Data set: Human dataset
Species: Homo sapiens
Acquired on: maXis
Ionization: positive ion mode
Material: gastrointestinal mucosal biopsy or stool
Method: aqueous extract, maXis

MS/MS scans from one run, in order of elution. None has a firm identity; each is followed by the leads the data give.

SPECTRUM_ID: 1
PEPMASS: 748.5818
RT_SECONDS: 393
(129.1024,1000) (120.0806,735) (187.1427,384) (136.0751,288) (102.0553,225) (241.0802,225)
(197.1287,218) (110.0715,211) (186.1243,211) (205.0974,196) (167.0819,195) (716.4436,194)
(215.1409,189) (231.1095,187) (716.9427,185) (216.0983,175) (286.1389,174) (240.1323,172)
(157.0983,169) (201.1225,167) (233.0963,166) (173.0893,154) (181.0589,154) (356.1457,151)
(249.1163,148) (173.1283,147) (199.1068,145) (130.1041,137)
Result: Low-mass fragments fit 102.0553 C4H8NO2+.

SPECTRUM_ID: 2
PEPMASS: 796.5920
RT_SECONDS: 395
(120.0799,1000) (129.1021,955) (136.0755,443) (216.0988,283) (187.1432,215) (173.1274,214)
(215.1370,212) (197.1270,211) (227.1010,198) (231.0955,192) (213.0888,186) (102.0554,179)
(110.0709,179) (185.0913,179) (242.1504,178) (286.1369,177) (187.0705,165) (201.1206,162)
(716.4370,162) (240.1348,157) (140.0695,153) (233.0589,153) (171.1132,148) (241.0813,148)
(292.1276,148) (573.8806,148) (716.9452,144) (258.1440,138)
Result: Low-mass fragments fit 102.0554 C4H8NO2+.

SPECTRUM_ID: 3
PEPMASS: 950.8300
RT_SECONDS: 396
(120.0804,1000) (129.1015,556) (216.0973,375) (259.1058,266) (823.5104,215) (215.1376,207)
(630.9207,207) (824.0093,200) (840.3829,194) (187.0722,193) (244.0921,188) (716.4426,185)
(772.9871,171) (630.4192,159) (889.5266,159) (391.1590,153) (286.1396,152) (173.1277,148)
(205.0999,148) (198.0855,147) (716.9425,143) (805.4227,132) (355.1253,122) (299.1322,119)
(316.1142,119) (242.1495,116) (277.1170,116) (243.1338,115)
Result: Unknown.

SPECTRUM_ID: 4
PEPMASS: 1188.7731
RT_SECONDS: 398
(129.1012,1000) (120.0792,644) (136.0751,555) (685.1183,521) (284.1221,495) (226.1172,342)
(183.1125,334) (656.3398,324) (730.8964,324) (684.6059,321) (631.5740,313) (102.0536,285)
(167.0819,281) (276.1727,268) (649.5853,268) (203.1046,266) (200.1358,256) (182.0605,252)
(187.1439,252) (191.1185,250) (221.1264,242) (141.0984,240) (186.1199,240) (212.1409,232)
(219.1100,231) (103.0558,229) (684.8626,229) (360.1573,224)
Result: Low-mass fragments fit 102.0536 C4H8NO2+.

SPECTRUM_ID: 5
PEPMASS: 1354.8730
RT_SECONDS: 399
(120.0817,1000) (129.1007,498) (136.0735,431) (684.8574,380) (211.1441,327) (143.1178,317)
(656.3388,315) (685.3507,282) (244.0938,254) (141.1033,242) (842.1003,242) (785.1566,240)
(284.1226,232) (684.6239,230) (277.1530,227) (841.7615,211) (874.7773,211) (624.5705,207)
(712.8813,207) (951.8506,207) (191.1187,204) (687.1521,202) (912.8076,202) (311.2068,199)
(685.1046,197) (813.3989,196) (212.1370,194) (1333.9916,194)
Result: No annotation.

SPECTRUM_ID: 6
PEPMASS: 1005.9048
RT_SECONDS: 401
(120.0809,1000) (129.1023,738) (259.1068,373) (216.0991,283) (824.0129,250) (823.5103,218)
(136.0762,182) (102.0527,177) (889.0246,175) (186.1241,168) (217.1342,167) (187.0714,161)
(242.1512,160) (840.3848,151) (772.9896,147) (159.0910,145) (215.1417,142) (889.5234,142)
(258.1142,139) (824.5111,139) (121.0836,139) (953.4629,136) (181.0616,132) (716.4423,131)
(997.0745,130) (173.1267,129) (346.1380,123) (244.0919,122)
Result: Low-mass fragments fit 136.0762 C8H10NO+. Commonly read as 136.0762 (tyrosine immonium), though other structures fit.

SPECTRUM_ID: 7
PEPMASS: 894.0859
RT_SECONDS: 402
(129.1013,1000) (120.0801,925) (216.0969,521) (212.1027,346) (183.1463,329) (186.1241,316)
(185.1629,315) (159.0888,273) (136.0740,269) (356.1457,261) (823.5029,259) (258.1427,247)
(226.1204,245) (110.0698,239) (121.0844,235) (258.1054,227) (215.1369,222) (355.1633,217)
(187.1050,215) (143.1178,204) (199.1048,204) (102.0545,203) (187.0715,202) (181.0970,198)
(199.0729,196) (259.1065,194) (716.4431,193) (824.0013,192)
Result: Low-mass fragments fit 102.0545 C4H8NO2+.

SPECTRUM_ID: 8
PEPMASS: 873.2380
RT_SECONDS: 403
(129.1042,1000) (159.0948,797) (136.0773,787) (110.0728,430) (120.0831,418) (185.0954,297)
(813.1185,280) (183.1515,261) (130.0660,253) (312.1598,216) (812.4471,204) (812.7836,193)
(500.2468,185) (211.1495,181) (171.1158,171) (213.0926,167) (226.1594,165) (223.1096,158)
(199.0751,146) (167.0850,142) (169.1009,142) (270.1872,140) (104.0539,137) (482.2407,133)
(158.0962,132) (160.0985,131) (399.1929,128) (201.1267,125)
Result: Low-mass fragments fit 169.1009 C13H13+, 158.0962 C11H12N+, 130.0660 C9H8N+. Commonly read as 130.0660 (indole methylene), though other structures fit.

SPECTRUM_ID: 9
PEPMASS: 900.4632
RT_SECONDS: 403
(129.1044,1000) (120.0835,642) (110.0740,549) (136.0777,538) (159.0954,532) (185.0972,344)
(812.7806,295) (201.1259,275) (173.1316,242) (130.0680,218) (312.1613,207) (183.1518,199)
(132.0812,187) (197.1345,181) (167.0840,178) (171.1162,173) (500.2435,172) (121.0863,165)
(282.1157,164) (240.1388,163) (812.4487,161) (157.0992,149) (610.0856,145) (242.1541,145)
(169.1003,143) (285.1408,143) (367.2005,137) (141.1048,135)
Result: Low-mass fragments fit 171.1162 C13H15+, 132.0812 C9H10N+.

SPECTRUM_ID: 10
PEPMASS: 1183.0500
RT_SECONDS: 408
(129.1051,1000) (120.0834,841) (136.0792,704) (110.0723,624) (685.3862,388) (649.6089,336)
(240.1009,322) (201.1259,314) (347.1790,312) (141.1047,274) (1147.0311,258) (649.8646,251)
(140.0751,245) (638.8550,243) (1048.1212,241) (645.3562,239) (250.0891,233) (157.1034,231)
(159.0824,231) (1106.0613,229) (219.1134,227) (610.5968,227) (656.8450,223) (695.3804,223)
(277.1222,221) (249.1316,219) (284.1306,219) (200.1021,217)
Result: Mass differences fit 2 H2O to 1147.0311.

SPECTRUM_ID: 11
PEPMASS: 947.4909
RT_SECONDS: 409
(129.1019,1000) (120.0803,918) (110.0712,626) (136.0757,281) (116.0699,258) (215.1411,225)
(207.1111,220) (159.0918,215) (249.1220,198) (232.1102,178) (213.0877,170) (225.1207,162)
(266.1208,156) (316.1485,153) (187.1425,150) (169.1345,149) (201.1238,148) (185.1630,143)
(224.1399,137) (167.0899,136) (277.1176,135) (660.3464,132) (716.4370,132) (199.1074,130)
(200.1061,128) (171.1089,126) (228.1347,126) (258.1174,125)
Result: Low-mass fragments fit 169.1345 C9H17N2O+, 116.0699 C5H10NO2+.

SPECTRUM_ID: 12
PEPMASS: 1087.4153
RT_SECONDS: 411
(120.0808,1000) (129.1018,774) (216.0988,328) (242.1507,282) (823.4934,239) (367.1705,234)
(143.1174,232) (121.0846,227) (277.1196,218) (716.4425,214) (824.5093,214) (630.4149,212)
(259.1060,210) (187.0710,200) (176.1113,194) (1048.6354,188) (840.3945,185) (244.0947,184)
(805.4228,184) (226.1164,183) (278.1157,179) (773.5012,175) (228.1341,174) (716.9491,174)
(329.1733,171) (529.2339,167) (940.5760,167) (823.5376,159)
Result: Not annotated.

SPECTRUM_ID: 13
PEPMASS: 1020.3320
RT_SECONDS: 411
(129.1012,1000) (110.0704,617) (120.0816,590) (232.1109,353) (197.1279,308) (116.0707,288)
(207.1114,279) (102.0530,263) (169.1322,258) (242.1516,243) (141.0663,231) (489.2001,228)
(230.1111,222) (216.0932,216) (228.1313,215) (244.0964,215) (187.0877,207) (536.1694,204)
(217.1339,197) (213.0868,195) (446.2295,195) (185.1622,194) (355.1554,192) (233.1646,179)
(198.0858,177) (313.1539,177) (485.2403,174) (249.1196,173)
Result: Low-mass fragments fit 116.0707 C5H10NO2+.

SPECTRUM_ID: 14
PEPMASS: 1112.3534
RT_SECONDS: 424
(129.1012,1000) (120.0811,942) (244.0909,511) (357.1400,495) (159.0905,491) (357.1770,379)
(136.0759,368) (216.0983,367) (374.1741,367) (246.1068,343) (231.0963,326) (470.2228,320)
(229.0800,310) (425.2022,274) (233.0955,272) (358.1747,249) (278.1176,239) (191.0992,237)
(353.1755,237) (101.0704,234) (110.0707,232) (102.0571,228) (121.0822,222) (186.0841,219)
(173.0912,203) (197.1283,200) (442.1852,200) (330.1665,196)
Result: Low-mass fragments fit 101.0704 C4H9N2O+.

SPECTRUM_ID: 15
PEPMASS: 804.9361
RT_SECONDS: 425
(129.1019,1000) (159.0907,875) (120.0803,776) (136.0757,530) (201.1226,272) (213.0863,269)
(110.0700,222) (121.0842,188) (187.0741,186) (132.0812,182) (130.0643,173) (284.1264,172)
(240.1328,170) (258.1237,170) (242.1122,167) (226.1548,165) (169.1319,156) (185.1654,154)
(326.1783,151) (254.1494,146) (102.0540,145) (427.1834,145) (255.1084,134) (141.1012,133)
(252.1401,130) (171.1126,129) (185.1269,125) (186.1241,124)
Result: Low-mass fragments fit 132.0812 C9H10N+, 102.0540 C4H8NO2+.

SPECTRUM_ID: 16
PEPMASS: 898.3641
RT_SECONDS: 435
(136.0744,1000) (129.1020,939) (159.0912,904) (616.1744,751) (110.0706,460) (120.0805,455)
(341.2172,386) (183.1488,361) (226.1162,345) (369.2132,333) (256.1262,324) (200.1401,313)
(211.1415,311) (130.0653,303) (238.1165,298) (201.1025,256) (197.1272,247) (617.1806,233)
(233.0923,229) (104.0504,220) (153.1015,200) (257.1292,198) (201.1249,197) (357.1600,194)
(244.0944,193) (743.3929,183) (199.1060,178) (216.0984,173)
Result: Low-mass fragments fit 130.0653 C9H8N+, 104.0504 C7H6N+. Commonly read as 130.0653 (indole methylene), though other structures fit.

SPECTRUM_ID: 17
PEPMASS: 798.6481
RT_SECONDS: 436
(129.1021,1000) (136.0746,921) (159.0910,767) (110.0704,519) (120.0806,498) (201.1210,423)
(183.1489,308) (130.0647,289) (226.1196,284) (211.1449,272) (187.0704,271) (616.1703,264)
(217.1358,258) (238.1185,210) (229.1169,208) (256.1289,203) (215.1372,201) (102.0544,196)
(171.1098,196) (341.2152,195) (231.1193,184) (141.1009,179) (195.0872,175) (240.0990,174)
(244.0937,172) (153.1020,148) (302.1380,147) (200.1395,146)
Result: Low-mass fragments fit 130.0647 C9H8N+, 102.0544 C4H8NO2+. Commonly read as 130.0647 (indole methylene), though other structures fit.

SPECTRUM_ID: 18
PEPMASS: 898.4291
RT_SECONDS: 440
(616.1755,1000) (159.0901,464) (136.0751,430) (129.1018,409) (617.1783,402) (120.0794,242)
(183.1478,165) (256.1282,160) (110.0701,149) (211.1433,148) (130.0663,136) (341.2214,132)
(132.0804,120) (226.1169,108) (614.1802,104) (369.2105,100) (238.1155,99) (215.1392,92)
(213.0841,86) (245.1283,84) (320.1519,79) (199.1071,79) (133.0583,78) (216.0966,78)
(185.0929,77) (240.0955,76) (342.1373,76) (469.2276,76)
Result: Low-mass fragments fit 132.0804 C9H10N+.

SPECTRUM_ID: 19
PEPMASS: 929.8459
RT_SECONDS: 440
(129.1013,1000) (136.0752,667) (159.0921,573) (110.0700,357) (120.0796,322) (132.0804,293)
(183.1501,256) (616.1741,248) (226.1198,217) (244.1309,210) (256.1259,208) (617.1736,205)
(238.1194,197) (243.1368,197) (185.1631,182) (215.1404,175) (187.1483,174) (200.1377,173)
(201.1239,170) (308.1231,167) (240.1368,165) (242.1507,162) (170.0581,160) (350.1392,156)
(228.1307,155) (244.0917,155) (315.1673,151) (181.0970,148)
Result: Low-mass fragments fit 132.0804 C9H10N+.
